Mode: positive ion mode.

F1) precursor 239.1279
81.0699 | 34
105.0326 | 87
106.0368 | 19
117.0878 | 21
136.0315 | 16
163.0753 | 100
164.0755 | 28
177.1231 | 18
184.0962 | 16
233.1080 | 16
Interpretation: Ion C13H19O4+, likely [M+H]+ of C13H18O4; structure open. Class: Benzene and substituted derivatives. Elutes at 4.4 min.
Candidates for C13H18O4 [M+H]+, with the chance of each: 1-(2-hydroxypropoxy)propan-2-yl benzoate, CC(O)COCC(C)OC(=O)c1ccccc1 0.38 | 1-propan-2-yloxypropan-2-yl benzenecarboperoxoate, CC(C)OCC(C)OOC(=O)c1ccccc1 0.03 | none of these 0.59

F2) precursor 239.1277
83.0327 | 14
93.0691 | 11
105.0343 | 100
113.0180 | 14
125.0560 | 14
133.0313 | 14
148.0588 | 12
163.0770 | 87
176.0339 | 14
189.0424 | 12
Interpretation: Precursor loses C6H10O4 to 93.0691. The ion is C13H19O4+. This scan alone may not settle the call. Elutes at 4.5 min.

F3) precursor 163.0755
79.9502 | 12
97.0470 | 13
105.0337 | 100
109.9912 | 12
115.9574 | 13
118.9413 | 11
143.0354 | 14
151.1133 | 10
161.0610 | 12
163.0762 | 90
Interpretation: Best ion formula, uncertain: C10H11O2+. Possibly formed in the source. Elutes at 4.4 min.

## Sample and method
Organism or sample type: Homo sapiens
Mass spectrometer: maXis
Preparation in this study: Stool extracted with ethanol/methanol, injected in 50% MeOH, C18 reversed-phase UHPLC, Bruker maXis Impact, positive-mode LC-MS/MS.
Run details: extract: ethanol extraction; material: stool; recent antibiotic use: <1 month
Study: CMI - UVA Fecal Metabolomics 10.11.2018
